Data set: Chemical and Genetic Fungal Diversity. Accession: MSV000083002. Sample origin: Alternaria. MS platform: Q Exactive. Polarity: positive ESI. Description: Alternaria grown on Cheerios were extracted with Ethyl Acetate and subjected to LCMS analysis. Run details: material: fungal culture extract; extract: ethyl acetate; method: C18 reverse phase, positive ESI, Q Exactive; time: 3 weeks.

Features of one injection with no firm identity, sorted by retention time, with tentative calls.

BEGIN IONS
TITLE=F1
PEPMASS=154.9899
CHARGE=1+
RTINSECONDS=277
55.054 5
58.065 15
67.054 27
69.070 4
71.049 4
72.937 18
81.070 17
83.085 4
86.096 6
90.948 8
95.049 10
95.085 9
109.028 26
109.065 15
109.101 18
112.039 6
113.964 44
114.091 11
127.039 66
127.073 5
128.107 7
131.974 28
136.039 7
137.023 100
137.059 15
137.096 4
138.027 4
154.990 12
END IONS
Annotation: Likely iron adduct ion: FeC4H7N2O+.

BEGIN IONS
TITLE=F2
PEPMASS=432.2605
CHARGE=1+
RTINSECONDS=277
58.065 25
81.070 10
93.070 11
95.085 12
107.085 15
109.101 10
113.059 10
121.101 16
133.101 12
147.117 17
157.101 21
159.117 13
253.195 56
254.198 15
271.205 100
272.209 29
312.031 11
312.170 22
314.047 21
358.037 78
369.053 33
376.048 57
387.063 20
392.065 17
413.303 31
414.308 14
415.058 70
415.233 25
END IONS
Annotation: Best ion formula, uncertain: C22H34N5O4+. A better scan would help confirm this.

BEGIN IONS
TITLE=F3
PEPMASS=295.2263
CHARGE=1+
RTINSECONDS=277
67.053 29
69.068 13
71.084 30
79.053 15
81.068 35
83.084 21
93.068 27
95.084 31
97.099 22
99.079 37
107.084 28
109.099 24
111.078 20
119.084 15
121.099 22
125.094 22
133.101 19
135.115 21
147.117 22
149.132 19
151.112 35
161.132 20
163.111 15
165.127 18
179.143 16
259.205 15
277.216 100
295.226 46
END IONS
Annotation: The ion is C18H31O3+. A better scan would help confirm this. Much of the strong signal is not assigned to this ion.

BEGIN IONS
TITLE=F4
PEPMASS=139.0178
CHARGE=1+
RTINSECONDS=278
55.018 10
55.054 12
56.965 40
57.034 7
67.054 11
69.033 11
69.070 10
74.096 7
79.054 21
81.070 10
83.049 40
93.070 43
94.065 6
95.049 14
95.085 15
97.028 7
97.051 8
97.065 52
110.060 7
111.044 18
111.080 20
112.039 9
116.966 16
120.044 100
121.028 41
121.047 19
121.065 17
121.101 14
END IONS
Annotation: Likely calcium adduct ion: CaC4H7N2O+. A better scan would help confirm this.

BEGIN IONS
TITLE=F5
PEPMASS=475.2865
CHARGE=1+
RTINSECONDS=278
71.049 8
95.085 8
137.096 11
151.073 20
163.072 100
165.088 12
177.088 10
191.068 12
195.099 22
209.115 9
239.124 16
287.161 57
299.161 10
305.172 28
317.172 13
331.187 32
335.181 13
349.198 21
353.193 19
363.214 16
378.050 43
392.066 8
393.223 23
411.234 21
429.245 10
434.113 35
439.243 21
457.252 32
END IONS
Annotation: Losses from the precursor: C2H6O to 429.245. Fragments with one fitting formula: 137.096 C9H13O+, 95.085 C7H11+, 71.049 C4H7O+.

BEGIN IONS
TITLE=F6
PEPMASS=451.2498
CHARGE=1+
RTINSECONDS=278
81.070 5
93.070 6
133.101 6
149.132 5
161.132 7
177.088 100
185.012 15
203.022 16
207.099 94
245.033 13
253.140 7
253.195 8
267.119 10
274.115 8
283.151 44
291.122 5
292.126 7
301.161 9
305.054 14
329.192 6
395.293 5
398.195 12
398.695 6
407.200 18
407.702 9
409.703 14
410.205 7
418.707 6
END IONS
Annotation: Fragments with one fitting formula: 161.132 C12H17+, 133.101 C10H13+, 93.070 C7H9+, 81.070 C6H9+.

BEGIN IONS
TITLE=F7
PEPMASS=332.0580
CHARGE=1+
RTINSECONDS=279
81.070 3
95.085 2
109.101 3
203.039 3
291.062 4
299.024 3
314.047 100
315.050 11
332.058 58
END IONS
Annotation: Best ion formula, uncertain: C16H14NO5S+.
Assigned peaks: 314.047: C16H12NO4S+; 332.058: C16H14NO5S+ (precursor)
Chance of each structure for C16H13NO5S [M+H]+: 0.16 Altenusinoide B, COc1cc(O)c(C(=O)O)c(-c2cc(O)c3ncsc3c2C)c1; 0.10 Altenusinoide A, COc1cc(O)c(C(=O)O)c(-c2c(C)cc(O)c3ncsc23)c1; 0.74 other

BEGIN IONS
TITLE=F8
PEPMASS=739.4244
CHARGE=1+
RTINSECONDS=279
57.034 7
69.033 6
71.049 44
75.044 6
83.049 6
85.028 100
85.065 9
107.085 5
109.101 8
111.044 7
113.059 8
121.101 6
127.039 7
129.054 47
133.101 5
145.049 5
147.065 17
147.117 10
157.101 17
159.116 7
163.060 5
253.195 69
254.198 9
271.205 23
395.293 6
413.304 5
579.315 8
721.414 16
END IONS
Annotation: Tentatively CC1OC(OC2C(OC3CCC4(C)C(=CCC5C4CCC4(C)C5CC5OC6(CCC(CO)CO6)C(C)C54)C3)OC(CO)C(O)C2O)C(O)C(O)C1O or a related isomer (C39H62O13, [M+H]+). Class: Steroids and steroid derivatives.
Assigned peaks: 57.034: C3H5O+; 69.033: C4H5O+; 71.049: C4H7O+; 75.044: C3H7O2+; 83.049: C5H7O+; 85.028: C4H5O2+; 85.065: C5H9O+; 107.085: C8H11+; 109.101: C8H13+; 111.044: C6H7O2+; 113.059: C6H9O2+; 121.101: C9H13+; 127.039: C6H7O3+; 129.054: C6H9O3+; 133.101: C10H13+; 145.049: C6H9O4+; 147.065: C6H11O4+; 147.117: C11H15+; 157.101: C12H13+; 159.116: C12H15+; 163.060: C6H11O5+; 253.195: C19H25+; 271.205: C19H27O+; 395.293: C27H39O2+; 413.304: C27H41O3+; 579.315: C31H47O10+; 721.414: C39H61O12+
